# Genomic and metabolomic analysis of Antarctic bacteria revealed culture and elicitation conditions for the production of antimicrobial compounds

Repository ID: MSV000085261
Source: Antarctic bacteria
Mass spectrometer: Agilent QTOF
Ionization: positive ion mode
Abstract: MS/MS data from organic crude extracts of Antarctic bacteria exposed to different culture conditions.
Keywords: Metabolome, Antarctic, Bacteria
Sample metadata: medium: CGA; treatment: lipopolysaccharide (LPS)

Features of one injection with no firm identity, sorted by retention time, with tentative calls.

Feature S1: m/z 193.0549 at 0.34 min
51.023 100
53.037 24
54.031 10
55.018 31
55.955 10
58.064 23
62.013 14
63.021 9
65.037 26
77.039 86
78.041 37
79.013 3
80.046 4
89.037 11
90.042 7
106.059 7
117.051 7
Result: By mass alone: 55.018 C3H3O+.

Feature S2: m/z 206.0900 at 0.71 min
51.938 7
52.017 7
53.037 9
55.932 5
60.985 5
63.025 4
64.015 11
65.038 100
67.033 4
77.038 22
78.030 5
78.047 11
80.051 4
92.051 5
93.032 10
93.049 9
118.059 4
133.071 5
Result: Tentative formulas, best first: C10H12N3O2+ (score 0.11, explains 53%). By mass alone: 52.017 C3H2N+.

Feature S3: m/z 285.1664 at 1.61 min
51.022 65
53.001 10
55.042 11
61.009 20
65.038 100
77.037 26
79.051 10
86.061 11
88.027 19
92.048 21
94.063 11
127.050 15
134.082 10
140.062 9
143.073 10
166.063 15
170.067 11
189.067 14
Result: By mass alone: 86.061 C4H8NO+.

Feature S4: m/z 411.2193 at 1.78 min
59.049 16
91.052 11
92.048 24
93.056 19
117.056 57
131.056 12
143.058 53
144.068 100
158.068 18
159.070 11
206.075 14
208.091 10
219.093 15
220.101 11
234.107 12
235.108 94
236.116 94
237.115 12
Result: By mass alone: 59.049 C3H7O+.
